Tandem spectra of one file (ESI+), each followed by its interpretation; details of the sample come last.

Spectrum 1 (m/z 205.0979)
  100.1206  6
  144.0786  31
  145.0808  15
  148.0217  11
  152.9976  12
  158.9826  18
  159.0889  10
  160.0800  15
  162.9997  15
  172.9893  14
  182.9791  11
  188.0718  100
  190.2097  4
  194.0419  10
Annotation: Composition C11H13N2O2+; not identified further. Retention time: 85 s.

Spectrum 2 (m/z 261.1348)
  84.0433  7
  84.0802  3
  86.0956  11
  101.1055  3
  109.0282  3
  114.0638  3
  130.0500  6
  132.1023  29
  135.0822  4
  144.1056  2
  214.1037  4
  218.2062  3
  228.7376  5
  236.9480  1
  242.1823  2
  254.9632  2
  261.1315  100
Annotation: By mass alone: 84.0802 C5H10N+. Retention time: 109 s.

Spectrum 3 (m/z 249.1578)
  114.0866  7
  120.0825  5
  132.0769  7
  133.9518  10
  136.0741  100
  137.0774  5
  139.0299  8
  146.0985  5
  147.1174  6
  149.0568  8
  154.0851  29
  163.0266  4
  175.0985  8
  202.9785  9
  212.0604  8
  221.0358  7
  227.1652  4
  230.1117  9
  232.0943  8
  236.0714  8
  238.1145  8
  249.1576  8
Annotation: Composition C12H22N2NaO2+; not identified further. This scan alone may not settle the call. Retention time: 94 s.

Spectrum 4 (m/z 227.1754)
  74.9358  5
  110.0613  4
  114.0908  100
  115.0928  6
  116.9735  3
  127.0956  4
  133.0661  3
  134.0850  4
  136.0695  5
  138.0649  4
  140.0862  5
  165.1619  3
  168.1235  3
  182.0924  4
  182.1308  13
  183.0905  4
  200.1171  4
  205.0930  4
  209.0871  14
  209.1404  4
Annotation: Best ion formula, uncertain: C12H23N2O2+. Estimated probability 0.82. Retention time: 94 s.
Peak assignments: 114.0908 C6H12NO+

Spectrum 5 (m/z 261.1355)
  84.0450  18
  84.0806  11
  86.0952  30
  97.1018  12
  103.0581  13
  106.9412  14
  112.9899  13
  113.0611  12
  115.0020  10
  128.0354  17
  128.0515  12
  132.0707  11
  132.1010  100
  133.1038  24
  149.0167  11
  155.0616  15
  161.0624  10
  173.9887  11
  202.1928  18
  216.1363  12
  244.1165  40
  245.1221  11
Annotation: By mass alone: 84.0806 C5H10N+. Retention time: 99 s.

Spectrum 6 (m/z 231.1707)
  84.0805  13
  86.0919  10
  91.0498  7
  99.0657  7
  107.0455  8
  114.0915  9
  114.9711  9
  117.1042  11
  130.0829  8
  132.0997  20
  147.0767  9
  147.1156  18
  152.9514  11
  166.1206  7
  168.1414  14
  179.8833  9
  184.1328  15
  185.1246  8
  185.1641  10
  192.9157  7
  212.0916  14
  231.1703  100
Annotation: Best ion formula, uncertain: C11H23N2O3+. Retention time: 91 s.

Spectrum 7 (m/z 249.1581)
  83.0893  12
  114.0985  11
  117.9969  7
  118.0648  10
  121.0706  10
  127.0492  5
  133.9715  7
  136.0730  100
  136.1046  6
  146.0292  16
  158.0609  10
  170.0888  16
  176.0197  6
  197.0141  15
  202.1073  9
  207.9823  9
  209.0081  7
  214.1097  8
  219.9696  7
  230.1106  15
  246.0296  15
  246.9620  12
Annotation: Best ion formula, uncertain: C12H22N2NaO2+. This scan alone may not settle the call. Retention time: 83 s.

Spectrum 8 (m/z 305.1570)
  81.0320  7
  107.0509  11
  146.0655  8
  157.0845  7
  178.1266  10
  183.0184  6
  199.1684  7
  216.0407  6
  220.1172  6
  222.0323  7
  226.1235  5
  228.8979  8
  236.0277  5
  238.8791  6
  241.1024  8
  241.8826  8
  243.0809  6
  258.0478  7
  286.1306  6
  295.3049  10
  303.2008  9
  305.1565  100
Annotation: Best ion formula, uncertain: C12H26NaO7+. This ion alone may not settle the call. Retention time: 87 s.

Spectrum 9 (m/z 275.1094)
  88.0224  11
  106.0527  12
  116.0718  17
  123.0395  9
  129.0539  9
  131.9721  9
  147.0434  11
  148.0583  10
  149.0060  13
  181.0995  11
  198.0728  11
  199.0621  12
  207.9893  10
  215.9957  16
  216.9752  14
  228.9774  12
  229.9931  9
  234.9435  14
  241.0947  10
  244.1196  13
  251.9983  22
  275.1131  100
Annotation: Unassigned. Retention time: 105 s.

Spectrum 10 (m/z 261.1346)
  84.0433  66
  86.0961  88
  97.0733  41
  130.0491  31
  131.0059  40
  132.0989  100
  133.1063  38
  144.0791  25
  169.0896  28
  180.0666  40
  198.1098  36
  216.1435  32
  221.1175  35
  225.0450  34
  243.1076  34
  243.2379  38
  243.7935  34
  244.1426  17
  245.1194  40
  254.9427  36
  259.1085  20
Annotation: By mass alone: 86.0961 C5H12N+. Often a marker: 86.0961 (leucine or isoleucine immonium); isomers are possible. Retention time: 107 s.

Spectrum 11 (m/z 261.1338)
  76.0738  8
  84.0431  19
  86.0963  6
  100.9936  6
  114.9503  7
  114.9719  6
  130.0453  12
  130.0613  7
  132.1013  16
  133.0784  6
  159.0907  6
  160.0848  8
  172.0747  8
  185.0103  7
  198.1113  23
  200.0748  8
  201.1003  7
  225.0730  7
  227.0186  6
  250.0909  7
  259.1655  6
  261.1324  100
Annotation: By mass alone: 86.0963 C5H12N+. Often a marker: 86.0963 (leucine or isoleucine immonium); isomers are possible. Retention time: 107 s.

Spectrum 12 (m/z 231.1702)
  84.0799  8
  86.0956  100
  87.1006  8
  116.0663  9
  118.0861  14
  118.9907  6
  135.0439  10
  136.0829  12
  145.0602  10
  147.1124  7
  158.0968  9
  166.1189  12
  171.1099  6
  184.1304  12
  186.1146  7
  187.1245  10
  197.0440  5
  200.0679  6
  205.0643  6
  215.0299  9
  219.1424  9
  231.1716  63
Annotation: By mass alone: 147.1124 C6H15N2O2+, 145.0602 C5H9N2O3+, 118.0861 C5H12NO2+. Retention time: 84 s.

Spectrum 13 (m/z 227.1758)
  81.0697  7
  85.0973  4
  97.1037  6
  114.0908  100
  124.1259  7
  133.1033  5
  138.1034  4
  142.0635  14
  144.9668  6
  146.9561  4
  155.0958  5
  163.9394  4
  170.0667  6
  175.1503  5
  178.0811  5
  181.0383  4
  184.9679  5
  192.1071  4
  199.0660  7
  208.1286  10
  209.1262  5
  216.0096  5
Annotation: Best ion formula, uncertain: C12H23N2O2+. Estimated probability 0.83. Retention time: 93 s.
Peak assignments: 114.0908 C6H12NO+; 81.0697 C6H9+

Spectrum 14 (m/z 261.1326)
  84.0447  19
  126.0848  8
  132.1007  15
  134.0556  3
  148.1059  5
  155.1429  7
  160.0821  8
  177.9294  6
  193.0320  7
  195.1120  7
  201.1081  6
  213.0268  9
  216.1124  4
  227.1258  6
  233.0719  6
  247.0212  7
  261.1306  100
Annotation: By mass alone: 155.1429 C10H19O+, 84.0447 C4H6NO+. Often a marker: 84.0447 (glutamate or glutamine fragment); isomers are possible. Retention time: 91 s.

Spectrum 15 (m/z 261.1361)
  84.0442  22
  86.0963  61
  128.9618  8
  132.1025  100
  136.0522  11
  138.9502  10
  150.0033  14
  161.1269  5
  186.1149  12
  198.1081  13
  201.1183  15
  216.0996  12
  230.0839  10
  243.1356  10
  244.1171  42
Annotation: By mass alone: 86.0963 C5H12N+, 84.0442 C4H6NO+. Often a marker: 86.0963 (leucine or isoleucine immonium), 84.0442 (glutamate or glutamine fragment); isomers are possible. Retention time: 110 s.

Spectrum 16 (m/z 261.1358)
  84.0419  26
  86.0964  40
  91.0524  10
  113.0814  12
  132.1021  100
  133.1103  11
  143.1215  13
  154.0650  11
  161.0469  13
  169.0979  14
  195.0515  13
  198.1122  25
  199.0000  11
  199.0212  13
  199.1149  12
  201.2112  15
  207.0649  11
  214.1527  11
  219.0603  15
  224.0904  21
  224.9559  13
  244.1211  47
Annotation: By mass alone: 154.0650 C11H8N+, 132.1021 C6H14NO2+, 113.0814 C4H9N4+, 86.0964 C5H12N+. Often a marker: 86.0964 (leucine or isoleucine immonium); isomers are possible. Retention time: 108 s.

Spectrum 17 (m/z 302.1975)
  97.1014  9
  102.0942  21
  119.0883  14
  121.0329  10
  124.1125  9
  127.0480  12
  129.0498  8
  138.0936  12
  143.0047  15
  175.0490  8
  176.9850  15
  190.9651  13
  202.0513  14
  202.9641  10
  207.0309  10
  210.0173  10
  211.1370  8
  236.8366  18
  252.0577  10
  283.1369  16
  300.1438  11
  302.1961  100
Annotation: Best ion formula, uncertain: C15H28NO5+. This scan alone may not settle the call. Much of the strong signal is not assigned to this ion. Retention time: 105 s.

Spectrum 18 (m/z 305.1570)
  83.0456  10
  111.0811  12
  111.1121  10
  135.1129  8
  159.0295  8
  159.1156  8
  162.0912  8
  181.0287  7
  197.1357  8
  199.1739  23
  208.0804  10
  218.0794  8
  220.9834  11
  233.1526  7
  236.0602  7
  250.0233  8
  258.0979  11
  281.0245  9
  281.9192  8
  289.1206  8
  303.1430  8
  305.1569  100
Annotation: Best ion formula, uncertain: C12H26NaO7+. This ion alone may not settle the call. Retention time: 85 s.

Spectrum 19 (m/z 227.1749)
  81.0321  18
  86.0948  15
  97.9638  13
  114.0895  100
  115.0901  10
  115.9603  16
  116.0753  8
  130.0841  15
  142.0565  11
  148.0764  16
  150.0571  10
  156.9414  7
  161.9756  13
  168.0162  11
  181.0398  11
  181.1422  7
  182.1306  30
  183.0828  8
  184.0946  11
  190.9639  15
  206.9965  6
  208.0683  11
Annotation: Composition C12H23N2O2+; not identified further. This scan alone may not settle the call. Much of the strong signal is not assigned to this ion. Retention time: 91 s.

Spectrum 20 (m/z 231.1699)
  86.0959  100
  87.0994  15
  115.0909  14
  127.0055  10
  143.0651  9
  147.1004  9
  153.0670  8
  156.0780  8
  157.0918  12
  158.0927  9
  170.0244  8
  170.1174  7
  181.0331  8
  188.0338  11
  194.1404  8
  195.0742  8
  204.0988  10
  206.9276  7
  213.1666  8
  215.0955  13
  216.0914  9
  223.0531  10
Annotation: Likely formula C11H22N2O3 ([M+H]+, ion C11H23N2O3+). Class: Carboxylic acids and derivatives. This scan alone may not settle the call. Estimated probability 0.88. Retention time: 83 s.
Peak assignments: 170.1174 C9H16NO2+; 147.1004 C7H15O3+; 86.0959 C5H12N+

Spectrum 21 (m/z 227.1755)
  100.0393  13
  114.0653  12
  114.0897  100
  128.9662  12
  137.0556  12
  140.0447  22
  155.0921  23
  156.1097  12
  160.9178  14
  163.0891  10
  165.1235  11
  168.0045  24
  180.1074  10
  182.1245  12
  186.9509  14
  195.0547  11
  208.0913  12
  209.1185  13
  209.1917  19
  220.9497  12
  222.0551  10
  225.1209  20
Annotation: Best ion formula, uncertain: C12H23N2O2+. Much of the strong signal is not assigned to this ion. Retention time: 95 s.

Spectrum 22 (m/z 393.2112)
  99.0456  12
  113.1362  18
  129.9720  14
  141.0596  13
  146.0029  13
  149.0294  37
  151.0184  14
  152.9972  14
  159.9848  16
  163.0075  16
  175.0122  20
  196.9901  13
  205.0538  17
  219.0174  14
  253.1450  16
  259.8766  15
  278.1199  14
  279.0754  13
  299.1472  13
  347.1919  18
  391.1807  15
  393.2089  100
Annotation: Best ion formula, uncertain: C16H34NaO9+. This ion alone may not settle the call. Retention time: 92 s.

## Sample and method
Organism or sample type: Homo sapiens
Mass spectrometer: maXis
Preparation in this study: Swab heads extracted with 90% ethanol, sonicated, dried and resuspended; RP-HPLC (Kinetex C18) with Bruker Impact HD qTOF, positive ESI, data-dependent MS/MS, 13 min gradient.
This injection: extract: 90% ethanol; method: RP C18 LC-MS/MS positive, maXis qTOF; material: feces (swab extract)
Dataset: AMG 500 antibiotics 09222016
